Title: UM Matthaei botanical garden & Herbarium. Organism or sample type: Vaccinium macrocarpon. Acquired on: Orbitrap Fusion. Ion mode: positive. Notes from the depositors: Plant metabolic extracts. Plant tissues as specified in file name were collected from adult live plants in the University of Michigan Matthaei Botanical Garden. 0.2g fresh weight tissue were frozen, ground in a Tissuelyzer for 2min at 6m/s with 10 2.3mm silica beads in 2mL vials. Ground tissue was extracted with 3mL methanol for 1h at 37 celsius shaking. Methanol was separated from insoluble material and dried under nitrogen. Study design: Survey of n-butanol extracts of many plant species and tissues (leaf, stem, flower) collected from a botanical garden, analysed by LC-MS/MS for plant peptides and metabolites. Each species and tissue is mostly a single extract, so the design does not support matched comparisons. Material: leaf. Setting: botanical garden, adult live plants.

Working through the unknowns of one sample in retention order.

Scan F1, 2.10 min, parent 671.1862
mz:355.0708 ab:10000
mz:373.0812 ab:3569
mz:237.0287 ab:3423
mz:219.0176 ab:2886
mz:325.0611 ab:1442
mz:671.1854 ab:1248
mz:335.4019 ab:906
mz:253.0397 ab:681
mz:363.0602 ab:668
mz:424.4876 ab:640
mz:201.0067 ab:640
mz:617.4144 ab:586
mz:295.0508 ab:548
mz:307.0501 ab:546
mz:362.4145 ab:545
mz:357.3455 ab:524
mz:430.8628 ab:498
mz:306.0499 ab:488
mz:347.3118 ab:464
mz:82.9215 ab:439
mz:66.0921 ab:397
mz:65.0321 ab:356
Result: Reads as siloxane background ion. Estimated probability 0.95.

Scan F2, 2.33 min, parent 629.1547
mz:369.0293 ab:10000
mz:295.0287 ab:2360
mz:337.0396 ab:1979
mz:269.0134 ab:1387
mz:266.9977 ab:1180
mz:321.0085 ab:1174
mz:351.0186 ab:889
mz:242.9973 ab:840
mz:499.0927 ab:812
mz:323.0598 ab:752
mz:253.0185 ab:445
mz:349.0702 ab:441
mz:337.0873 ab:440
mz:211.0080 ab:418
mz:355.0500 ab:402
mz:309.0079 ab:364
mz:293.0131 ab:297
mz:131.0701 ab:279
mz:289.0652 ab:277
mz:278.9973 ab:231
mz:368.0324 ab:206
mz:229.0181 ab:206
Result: Formula candidates: C27H35O13P2+, score 0.15.

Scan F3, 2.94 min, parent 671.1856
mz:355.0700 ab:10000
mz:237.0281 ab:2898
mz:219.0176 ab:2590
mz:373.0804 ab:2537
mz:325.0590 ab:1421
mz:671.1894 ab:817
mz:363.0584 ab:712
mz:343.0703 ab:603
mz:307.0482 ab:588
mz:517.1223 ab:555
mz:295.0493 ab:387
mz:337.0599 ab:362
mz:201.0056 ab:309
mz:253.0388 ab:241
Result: Reads as siloxane background ion. Estimated probability 0.95.

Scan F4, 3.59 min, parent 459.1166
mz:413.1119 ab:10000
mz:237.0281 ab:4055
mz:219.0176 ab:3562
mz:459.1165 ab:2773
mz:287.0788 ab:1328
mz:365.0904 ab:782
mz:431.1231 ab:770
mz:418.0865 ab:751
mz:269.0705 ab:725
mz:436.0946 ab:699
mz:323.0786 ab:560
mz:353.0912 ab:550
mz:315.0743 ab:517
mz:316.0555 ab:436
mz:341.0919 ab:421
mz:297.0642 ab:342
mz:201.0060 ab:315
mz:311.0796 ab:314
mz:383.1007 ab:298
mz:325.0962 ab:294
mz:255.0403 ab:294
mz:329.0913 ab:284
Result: Reads as metal adduct ion. Estimated probability 0.70.

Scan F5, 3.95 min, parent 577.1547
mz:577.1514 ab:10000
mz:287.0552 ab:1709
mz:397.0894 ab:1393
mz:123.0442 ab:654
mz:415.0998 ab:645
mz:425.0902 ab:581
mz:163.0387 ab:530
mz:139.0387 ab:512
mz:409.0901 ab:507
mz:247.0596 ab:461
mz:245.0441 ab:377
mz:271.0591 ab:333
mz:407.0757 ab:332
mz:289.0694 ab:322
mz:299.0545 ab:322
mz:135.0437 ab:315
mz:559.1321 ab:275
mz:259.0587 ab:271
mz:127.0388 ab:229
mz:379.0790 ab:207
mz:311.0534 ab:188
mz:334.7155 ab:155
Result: By mass alone: 123.0442 C7H7O2+. Formula candidates: C25H30NaO14+, score 0.13.

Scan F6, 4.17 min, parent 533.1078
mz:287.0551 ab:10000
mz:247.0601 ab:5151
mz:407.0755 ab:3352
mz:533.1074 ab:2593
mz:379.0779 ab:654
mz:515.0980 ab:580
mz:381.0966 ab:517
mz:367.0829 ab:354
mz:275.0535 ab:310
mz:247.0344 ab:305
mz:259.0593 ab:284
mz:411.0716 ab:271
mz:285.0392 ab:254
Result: Ion C28H21O11+, likely [M+H]+ of C28H20O11; structure open. Estimated probability 0.78.
Peak assignments: 533.1074 = C28H21O11+ (precursor) | 515.0980 = C28H19O10+ (H2O lost) | 407.0755 = C22H15O8+ | 381.0966 = C21H17O7+ | 287.0551 = C15H11O6+ | 247.0601 = C13H11O5+

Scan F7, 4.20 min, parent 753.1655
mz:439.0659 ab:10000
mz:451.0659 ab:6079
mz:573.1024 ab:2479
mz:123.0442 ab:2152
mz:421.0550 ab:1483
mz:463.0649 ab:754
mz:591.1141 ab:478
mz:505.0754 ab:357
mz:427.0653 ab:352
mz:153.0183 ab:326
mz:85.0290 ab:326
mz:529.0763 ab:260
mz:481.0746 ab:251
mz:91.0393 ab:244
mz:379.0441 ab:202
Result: Ion C36H33O18+, likely [M+H]+ of C36H32O18; structure open. Estimated probability 0.88.
Peak assignments: 591.1141 = C30H23O13+ | 573.1024 = C30H21O12+ | 463.0649 = C24H15O10+ | 451.0659 = C23H15O10+ | 439.0659 = C22H15O10+ | 421.0550 = C22H13O9+ | 123.0442 = C7H7O2+

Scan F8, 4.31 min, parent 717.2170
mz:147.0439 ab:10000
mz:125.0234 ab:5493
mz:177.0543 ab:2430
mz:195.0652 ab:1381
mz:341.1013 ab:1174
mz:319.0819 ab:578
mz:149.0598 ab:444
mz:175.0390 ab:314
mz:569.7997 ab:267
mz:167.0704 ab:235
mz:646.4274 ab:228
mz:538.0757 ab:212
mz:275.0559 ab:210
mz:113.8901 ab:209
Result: Formula candidates: C38H37O14+, score 0.61. If right, neutral C38H36O14, [M+H]+. Assuming C38H37O14+: assigned ions: 341.1013 C19H17O6+, 319.0819 C16H15O7+, 195.0652 C10H11O4+, 177.0543 C10H9O3+, 149.0598 C9H9O2+, 147.0439 C9H7O2+, 125.0234 C6H5O3+.

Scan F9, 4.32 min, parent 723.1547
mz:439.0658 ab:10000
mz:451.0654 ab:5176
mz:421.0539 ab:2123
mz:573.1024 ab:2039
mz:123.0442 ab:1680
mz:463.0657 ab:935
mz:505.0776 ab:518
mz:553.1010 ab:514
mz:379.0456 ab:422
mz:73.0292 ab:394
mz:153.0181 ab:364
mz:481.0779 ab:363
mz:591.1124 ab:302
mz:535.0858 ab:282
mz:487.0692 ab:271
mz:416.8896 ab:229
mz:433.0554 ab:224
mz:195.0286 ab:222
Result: Ion C35H31O17+, likely [M+H]+ of C35H30O17; structure open. Estimated probability 0.90.
Peak assignments: 573.1024 = C30H21O12+ | 553.1010 = C27H21O13+ | 505.0776 = C26H17O11+ | 463.0657 = C24H15O10+ | 451.0654 = C23H15O10+ | 439.0658 = C22H15O10+ | 421.0539 = C22H13O9+ | 379.0456 = C20H11O8+ | 123.0442 = C7H7O2+

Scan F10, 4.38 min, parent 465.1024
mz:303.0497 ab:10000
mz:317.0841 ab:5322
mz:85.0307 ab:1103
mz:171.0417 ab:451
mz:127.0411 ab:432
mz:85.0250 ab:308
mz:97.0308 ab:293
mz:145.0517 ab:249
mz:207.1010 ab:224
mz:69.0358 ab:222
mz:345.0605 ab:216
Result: The ion is C21H21O12+. This scan alone may not settle the call. Estimated probability 0.97.
Peak assignments: 303.0497 = C15H11O7+

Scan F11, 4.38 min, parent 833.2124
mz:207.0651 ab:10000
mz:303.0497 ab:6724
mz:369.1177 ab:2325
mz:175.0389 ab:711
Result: Tentatively Quercetin 3-(6'''-sinapylglucosyl)(1->2)-galactoside, COc1cc(C=CC(=O)OCC2OC(OC3C(Oc4c(-c5ccc(O)c(O)c5)oc5cc(O)cc(O)c5c4=O)OC(CO)C(O)C3O)C(O)C(O)C2O)cc(OC)c1O or a related isomer (C38H40O21, [M+H]+). Estimated probability 0.53.
Ranked candidates for C38H40O21 [M+H]+: Quercetin 3-(6'''-sinapylglucosyl)(1->2)-galactoside, COc1cc(C=CC(=O)OCC2OC(OC3C(Oc4c(-c5ccc(O)c(O)c5)oc5cc(O)cc(O)c5c4=O)OC(CO)C(O)C3O)C(O)C(O)C2O)cc(OC)c1O, p=22% | COc1cc(C=CC(=O)OC2C(OC3C(Oc4c(-c5ccc(O)c(O)c5)oc5cc(O)cc(O)c5c4=O)OC(CO)C(O)C3O)OC(CO)C(O)C2O)cc(OC)c1O (in silico), p=4% | COc1cc(C=CC(=O)OCC2OC(Oc3c(-c4ccc(O)c(O)c4)oc4cc(O)cc(O)c4c3=O)C(OC3OC(CO)C(O)C(O)C3O)C(O)C2O)cc(OC)c1O (in silico), p=4% | something else, p=70%
Peak assignments: 369.1177 = C17H21O9+ | 303.0497 = C15H11O7+ | 207.0651 = C11H11O4+ | 175.0389 = C10H7O3+

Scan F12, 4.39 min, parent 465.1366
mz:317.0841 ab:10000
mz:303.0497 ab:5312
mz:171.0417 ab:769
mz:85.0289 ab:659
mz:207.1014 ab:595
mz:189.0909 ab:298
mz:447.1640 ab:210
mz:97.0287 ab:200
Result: Ion C20H26NaO11+, likely [M+Na]+ of C20H26O11; structure open. Class: Cinnamic acids and derivatives. Estimated probability 0.77.
Ranked candidates for C20H26O11 [M+Na]+: O=C(C=Cc1ccccc1)OC1OC(COC2OCC(O)C(O)C2O)C(O)C(O)C1O, p=17% | 1-O-E-Cinnamoyl-(6-arabinosylglucose), O=C(C=Cc1ccccc1)OC1OC(COC2OC(CO)C(O)C2O)C(O)C(O)C1O, p=6% | something else, p=77%
Peak assignments: 317.0841 = C11H18NaO9+ | 207.1014 = C12H15O3+ | 171.0417 = C9H8NaO2+ | 85.0289 = C4H5O2+

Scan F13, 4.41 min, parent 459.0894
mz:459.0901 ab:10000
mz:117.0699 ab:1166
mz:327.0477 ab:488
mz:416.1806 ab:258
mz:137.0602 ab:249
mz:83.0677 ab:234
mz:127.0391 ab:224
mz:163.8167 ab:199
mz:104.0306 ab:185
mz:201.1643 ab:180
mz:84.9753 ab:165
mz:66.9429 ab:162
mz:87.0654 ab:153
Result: Ion C20H20NaO11+, likely [M+Na]+ of C20H20O11; structure open. This ion alone may not settle the call. Estimated probability 0.84.
Peak assignments: 459.0901 = C20H20NaO11+ (precursor) | 327.0477 = C15H12NaO7+ | 137.0602 = C8H9O2+ | 127.0391 = C6H7O3+ | 117.0699 = C9H9+

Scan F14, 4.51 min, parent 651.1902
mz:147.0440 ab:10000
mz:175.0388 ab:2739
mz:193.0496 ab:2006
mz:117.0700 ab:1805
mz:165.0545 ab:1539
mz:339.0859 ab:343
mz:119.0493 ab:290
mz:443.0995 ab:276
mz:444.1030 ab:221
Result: Ion formula probably C30H35O16+. Estimated probability 0.79.
Peak assignments: 193.0496 = C10H9O4+ | 175.0388 = C10H7O3+ | 165.0545 = C9H9O3+ | 147.0440 = C9H7O2+ | 117.0700 = C9H9+

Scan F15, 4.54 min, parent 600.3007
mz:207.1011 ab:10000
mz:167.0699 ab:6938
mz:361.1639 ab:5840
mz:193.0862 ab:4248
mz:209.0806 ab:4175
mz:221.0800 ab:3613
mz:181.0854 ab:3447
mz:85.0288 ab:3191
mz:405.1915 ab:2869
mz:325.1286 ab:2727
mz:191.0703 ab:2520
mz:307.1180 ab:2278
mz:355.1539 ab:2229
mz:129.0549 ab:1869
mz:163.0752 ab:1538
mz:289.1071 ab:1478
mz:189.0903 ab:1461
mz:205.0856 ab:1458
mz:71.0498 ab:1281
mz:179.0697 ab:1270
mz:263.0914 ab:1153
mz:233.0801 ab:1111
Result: Ion formula probably C29H46NO12+. Estimated probability 0.81.
Peak assignments: 405.1915 = C22H29O7+ | 361.1639 = C20H25O6+ | 325.1286 = C16H21O7+ | 307.1180 = C16H19O6+ | 289.1071 = C16H17O5+ | 263.0914 = C14H15O5+ | 233.0801 = C13H13O4+ | 221.0800 = C12H13O4+ | 209.0806 = C11H13O4+ | 207.1011 = C12H15O3+ | 205.0856 = C12H13O3+ | 193.0862 = C11H13O3+ | 191.0703 = C11H11O3+ | 189.0903 = C12H13O2+ | 181.0854 = C10H13O3+ | 179.0697 = C10H11O3+ | 167.0699 = C9H11O3+ | 163.0752 = C10H11O2+ | 129.0549 = C6H9O3+ | 85.0288 = C4H5O2+ | 71.0498 = C4H7O+

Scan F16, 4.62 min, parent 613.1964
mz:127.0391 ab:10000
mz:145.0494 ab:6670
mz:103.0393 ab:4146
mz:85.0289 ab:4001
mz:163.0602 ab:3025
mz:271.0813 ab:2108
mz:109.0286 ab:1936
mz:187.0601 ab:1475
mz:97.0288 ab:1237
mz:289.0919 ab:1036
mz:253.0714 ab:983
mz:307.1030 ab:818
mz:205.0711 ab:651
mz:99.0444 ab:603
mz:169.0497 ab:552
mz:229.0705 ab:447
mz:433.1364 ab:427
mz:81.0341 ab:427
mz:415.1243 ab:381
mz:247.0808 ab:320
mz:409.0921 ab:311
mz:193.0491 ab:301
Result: Ion C24H37O18+, likely [M+H]+ of C24H36O18; structure open. Estimated probability 0.74.
Peak assignments: 433.1364 = C18H25O12+ | 307.1030 = C12H19O9+ | 289.0919 = C12H17O8+ | 271.0813 = C12H15O7+ | 253.0714 = C12H13O6+ | 229.0705 = C10H13O6+ | 205.0711 = C8H13O6+ | 187.0601 = C8H11O5+ | 169.0497 = C8H9O4+ | 163.0602 = C6H11O5+ | 145.0494 = C6H9O4+ | 127.0391 = C6H7O3+ | 109.0286 = C6H5O2+ | 103.0393 = C4H7O3+ | 99.0444 = C5H7O2+ | 97.0288 = C5H5O2+ | 85.0289 = C4H5O2+ | 81.0341 = C5H5O+

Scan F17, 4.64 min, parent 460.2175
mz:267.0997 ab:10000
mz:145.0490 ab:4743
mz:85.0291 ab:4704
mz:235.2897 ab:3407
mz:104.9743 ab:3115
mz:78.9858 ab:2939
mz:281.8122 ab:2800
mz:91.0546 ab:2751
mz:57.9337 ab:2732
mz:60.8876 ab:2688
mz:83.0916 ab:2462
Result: The ion is C21H34NO10+. This scan alone may not settle the call.

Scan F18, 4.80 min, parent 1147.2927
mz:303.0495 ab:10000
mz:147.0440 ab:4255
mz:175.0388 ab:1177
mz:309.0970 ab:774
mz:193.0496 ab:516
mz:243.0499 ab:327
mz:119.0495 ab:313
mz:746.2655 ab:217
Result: Ion formula probably C53H56NaO27+. This ion alone may not settle the call. Estimated probability 0.80.
Peak assignments: 309.0970 = C15H17O7+ | 303.0495 = C15H11O7+ | 193.0496 = C10H9O4+ | 175.0388 = C10H7O3+ | 147.0440 = C9H7O2+

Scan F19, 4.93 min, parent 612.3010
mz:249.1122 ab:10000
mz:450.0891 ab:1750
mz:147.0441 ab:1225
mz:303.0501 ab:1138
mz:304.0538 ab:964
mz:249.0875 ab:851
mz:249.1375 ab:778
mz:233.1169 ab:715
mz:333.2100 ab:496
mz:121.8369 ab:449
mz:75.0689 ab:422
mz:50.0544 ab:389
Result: Ion C30H46NO12+, likely [M+NH4]+ of C30H42O12; structure open. This scan alone may not settle the call. Estimated probability 0.74.
Peak assignments: 303.0501 = C15H11O7+ | 249.1122 = C14H17O4+ | 233.1169 = C14H17O3+ | 147.0441 = C9H7O2+

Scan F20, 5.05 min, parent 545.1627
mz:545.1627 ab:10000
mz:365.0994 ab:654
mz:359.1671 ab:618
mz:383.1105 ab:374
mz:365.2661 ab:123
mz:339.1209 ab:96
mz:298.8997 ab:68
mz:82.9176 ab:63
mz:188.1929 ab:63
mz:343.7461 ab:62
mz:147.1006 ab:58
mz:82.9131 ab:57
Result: Ion formula probably C25H30NaO12+. Estimated probability 0.87.
Peak assignments: 545.1627 = C25H30NaO12+ (precursor) | 383.1105 = C19H20NaO7+ | 365.0994 = C19H18NaO6+ | 339.1209 = C18H20NaO5+

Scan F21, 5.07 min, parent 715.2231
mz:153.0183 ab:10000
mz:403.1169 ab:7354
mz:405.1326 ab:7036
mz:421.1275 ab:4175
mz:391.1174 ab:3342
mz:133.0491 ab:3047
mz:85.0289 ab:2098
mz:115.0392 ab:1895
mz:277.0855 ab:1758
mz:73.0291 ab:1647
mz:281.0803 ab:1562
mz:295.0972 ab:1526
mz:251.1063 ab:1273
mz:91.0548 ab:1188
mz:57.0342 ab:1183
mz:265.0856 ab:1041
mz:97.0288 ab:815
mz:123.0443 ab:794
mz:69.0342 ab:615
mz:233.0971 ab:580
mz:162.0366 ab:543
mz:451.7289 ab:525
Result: Losses from the precursor: C12H20O10 to 391.1174. Formula candidates: C35H39O16+, score 0.82. If right, neutral C35H38O16, [M+H]+. Assuming C35H39O16+: peaks explained: 421.1275 C24H21O7+, 405.1326 C24H21O6+, 403.1169 C24H19O6+, 391.1174 C23H19O6+, 295.0972 C18H15O4+, 281.0803 C17H13O4+, 277.0855 C18H13O3+, 265.0856 C17H13O3+, 251.1063 C17H15O2+, 233.0971 C17H13O+, 153.0183 C7H5O4+, 133.0491 C5H9O4+, 123.0443 C7H7O2+, 115.0392 C5H7O3+, 97.0288 C5H5O2+, 91.0548 C7H7+, 85.0289 C4H5O2+, 73.0291 C3H5O2+, 69.0342 C4H5O+, 57.0342 C3H5O+.

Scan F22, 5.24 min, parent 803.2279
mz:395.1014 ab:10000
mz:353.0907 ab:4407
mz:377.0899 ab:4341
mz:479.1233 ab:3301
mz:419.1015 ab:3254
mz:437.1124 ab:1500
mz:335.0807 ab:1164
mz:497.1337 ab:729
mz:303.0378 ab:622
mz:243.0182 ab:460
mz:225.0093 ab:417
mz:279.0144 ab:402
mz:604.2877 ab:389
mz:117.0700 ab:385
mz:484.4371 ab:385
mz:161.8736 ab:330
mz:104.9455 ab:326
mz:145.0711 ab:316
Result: Ion formula probably C38H41O19+. The selected precursor is its M+2 isotope peak.
